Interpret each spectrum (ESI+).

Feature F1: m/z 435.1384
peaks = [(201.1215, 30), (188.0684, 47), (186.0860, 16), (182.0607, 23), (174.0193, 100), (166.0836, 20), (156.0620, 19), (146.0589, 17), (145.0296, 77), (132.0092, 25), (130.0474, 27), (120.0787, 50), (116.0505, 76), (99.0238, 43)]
No confident match or formula. RT 3.8 min.

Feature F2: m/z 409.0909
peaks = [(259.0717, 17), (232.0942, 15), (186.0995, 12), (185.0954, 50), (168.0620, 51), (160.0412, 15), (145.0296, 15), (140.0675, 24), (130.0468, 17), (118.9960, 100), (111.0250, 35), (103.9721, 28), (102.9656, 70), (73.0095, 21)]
Ion formula probably C22H17O8+. A better scan would help confirm this. Much of the strong signal is not assigned to this ion. RT 4.0 min.

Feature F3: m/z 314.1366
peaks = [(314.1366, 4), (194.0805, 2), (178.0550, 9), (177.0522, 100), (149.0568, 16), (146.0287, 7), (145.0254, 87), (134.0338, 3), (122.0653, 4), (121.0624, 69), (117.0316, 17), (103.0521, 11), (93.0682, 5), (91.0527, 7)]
Ion formula C18H20NO4+; adduct and structure open. A better scan would help confirm this. Much of the strong signal is not assigned to this ion. RT 4.3 min.

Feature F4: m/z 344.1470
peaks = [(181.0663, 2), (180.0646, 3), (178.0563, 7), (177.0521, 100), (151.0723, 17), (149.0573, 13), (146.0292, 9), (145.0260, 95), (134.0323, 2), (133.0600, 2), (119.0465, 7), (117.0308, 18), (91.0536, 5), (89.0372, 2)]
Ion formula C19H22NO5+; adduct and structure open. A better scan would help confirm this. Much of the strong signal is not assigned to this ion. RT 4.3 min.

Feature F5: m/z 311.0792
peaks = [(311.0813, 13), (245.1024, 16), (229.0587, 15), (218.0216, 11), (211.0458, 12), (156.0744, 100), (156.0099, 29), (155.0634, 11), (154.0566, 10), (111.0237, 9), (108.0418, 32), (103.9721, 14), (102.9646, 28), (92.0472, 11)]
[M+H]+ of C12H14N4O4S; best candidate, uncertain: Sulfadimethoxine, COc1cc(NS(=O)(=O)c2ccc(N)cc2)nc(OC)n1. RT 4.4 min.

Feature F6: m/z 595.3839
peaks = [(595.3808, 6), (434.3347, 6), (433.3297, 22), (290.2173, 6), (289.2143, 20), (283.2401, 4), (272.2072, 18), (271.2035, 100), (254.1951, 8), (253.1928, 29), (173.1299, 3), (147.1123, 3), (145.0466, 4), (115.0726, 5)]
Ion formula probably C33H55O9+. A better scan would help confirm this. RT 4.4 min.
Annotated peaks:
- m/z 595.3808 C33H55O9+ precursor
- m/z 433.3297 C27H45O4+
- m/z 289.2143 C19H29O2+
- m/z 271.2035 C19H27O+

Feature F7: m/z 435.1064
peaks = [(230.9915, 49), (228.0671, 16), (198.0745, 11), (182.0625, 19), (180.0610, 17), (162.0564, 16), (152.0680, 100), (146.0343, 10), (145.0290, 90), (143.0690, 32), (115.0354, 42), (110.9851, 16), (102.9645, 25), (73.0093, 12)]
Unassigned. RT 4.4 min.

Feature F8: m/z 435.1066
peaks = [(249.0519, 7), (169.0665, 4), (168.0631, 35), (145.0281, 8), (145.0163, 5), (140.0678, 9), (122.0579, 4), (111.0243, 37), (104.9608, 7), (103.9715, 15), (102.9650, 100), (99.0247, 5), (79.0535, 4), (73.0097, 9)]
Candidate ion formulas, none certain: C20H18F3N4O2S+, score 0.38. RT 4.5 min.

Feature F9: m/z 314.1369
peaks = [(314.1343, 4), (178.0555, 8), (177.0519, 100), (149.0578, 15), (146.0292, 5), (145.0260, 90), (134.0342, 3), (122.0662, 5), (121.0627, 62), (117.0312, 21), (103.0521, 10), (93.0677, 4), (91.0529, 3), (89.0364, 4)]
Ion formula C18H20NO4+; adduct and structure open. A better scan would help confirm this. Much of the strong signal is not assigned to this ion. RT 4.5 min.

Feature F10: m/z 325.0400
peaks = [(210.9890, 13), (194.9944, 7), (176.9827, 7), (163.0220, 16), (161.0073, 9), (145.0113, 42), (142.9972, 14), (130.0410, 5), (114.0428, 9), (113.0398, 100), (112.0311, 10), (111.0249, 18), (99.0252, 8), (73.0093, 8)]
By mass alone: 142.9972 C5H3O5+. RT 4.9 min.

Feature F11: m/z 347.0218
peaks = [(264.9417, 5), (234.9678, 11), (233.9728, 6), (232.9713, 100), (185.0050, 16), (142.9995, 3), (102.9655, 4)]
Likely inorganic or metal-containing ion. RT 4.9 min.

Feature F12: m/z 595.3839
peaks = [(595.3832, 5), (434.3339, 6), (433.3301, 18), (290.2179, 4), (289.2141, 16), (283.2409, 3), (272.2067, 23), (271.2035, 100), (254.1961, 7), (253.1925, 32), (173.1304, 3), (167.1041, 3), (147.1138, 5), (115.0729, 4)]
Likely formula C33H54O9 ([M+H]+, ion C33H55O9+). Class: Steroids and steroid derivatives. A better scan would help confirm this. RT 5.0 min.
Annotated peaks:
- m/z 595.3832 C33H55O9+ precursor
- m/z 433.3301 C27H45O4+
- m/z 289.2141 C19H29O2+
- m/z 271.2035 C19H27O+

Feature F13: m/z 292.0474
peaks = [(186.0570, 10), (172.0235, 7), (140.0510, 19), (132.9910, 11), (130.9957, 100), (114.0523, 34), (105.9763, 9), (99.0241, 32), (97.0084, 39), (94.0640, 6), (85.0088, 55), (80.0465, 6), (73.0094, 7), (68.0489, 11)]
By mass alone: 94.0640 C6H8N+, 68.0489 C4H6N+. RT 5.1 min.

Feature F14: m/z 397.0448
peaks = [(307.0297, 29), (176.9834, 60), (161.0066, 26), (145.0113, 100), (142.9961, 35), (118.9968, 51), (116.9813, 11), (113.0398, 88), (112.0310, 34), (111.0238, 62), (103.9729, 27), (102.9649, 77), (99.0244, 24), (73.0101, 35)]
No annotation. RT 5.3 min.

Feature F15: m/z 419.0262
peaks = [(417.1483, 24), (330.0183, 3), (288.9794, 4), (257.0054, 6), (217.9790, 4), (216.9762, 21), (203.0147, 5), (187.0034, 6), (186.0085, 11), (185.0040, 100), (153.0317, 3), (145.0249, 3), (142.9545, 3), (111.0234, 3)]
Candidate ion formulas, none certain: C16H11N4O8S+, score 0.20. RT 5.3 min.

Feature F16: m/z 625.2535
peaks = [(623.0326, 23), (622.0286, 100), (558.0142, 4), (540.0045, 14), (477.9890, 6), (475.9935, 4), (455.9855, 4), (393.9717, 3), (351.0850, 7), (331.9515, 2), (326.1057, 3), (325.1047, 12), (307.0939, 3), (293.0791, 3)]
Ion formula probably C36H37N2O8+. Much of the strong signal is not assigned to this ion. RT 5.4 min.

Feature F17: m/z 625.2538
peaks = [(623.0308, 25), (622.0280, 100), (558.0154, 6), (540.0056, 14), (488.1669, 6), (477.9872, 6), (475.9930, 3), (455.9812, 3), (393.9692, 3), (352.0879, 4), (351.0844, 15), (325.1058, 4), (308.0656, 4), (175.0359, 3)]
Ion formula probably C36H37N2O8+. Much of the strong signal is not assigned to this ion. RT 5.4 min.

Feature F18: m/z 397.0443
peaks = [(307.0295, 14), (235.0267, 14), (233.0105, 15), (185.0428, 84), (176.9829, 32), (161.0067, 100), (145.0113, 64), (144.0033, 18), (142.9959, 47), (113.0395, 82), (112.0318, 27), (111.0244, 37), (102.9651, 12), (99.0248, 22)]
Candidate ion formulas, none certain: C17H12F3N2O4S+, score 0.12. RT 5.5 min.

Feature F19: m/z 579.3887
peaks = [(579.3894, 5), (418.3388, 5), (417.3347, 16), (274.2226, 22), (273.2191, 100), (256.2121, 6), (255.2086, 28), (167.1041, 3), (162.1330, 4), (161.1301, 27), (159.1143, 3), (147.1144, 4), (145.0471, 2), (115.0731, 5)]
[M+H]+ of C33H54O8; a weak lead is Timosaponin a1, CC1CCC2(OC1)OC1CC3C4CCC5CC(OC6OC(CO)C(O)C(O)C6O)CCC5(C)C4CCC3(C)C1C2C or something close to it. A better scan would help confirm this. RT 5.6 min.
Chance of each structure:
- 16% Timosaponin a1, CC1CCC2(OC1)OC1CC3C4CCC5CC(OC6OC(CO)C(O)C(O)C6O)CCC5(C)C4CCC3(C)C1C2C as [M+H]+
- 6% Asparagoside B, CC(CCC1(O)OC2CC3C4CCC5CC(O)CCC5(C)C4CCC3(C)C2C1C)COC1OC(CO)C(O)C(O)C1O as [M+H-H2O]+
- 78% other
Annotated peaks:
- m/z 579.3894 C33H55O8+ precursor
- m/z 417.3347 C27H45O3+
- m/z 273.2191 C19H29O+
- m/z 255.2086 C19H27+

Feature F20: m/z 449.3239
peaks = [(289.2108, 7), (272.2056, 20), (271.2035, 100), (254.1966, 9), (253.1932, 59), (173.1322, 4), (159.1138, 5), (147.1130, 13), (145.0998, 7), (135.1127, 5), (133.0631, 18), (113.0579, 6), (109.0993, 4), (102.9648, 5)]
Ion formula probably C27H45O5+. This spectrum alone may not be enough to confirm it. Much of the strong signal is not assigned to this ion. RT 5.6 min.

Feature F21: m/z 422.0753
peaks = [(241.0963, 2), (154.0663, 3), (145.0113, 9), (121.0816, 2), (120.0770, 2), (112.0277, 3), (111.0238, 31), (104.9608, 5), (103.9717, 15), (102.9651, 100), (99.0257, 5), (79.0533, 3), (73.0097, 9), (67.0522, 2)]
Candidate ion formulas, none certain: C19H15F3N3O3S+, score 0.12. RT 5.6 min.

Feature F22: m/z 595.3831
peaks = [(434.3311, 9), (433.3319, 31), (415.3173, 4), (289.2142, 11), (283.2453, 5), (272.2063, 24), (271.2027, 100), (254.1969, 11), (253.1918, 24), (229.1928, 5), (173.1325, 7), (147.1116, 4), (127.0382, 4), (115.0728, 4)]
Mass differences fit C6H10O5 to 433.3319. By mass alone: 173.1325 C13H17+. RT 5.7 min.

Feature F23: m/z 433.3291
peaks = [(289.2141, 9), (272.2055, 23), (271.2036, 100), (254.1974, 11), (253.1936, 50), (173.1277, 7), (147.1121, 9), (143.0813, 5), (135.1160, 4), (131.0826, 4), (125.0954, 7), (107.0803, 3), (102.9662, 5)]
Ion formula probably C27H45O4+. A better scan would help confirm this. RT 5.8 min.
Chance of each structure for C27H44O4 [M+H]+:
- 30% Calcitetrol, C=C1C(=CC=C2CCCC3(C)C2CCC3C(C)CCC(O)C(C)(C)O)CC(O)CC1O
- 4% 1-alpha-25,26-dihydroxy-vitamin D3, C=C1C(=CC=C2CCCC3(C)C2CCC3C(C)CCCC(C)(O)CO)CC(O)CC1O
- 3% CC(CCC(O)C(C)(C)O)C1CCC2C3C(=O)C=C4CC(O)CCC4(C)C3CCC12C
- 3% C=C1CCC(O)CC1=CC=C1CCCC2(C)C1CCC2C(C)C(O)CC(O)C(C)(C)O
- 60% other
Annotated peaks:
- m/z 289.2141 C19H29O2+
- m/z 271.2036 C19H27O+
- m/z 125.0954 C8H13O+

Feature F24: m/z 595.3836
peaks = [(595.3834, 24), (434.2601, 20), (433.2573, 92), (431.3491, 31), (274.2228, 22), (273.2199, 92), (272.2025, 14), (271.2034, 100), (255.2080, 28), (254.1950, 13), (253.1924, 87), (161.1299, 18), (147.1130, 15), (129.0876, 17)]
No annotation. RT 5.8 min.

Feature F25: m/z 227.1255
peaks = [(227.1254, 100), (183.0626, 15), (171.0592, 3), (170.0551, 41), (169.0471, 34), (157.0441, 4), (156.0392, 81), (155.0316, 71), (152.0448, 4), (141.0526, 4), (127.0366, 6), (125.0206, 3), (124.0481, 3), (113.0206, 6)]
By mass alone: 170.0551 C6H8N3O3+, 152.0448 C6H6N3O2+. RT 5.9 min.

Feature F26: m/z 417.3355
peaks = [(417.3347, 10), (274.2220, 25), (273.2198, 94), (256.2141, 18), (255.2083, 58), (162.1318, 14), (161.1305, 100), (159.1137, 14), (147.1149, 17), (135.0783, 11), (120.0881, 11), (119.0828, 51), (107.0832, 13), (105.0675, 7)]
Ion formula probably C27H45O3+. May be an in-source fragment. Much of the strong signal is not assigned to this ion. RT 6.3 min.

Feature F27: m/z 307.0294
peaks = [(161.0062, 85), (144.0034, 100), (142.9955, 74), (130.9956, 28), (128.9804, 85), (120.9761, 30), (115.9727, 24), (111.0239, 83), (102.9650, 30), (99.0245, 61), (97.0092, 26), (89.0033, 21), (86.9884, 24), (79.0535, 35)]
By mass alone: 79.0535 C6H7+. RT 6.3 min.

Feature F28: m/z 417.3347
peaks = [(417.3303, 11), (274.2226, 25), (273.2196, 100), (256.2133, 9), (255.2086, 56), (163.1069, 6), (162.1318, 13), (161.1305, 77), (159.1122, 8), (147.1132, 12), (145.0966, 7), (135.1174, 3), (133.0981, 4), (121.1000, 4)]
Ion formula probably C27H45O3+. May be an in-source fragment. RT 6.5 min.
Annotated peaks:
- m/z 273.2196 C19H29O+
- m/z 255.2086 C19H27+
- m/z 121.1000 C9H13+

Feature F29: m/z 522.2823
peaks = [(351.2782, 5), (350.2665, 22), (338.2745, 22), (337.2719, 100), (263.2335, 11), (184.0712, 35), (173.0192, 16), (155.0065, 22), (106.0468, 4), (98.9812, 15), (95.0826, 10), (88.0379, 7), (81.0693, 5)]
Tentatively the lipid LPS 18:2 (C24H44NO9P, [M+H]+). A better scan would help confirm this. RT 6.7 min.
Annotated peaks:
- m/z 350.2665 C21H36NO3+
- m/z 337.2719 C21H37O3+
- m/z 81.0693 C6H9+

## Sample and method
Source given for the study: food metagenome
Instrument: maXis
Material: food
Method: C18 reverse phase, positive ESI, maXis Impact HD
Extract: ethanol-water
Dataset: GFOP - Food - Plate1-26;28
Tags: Food, Global FoodOmics, GFOP, Beverage
MassIVE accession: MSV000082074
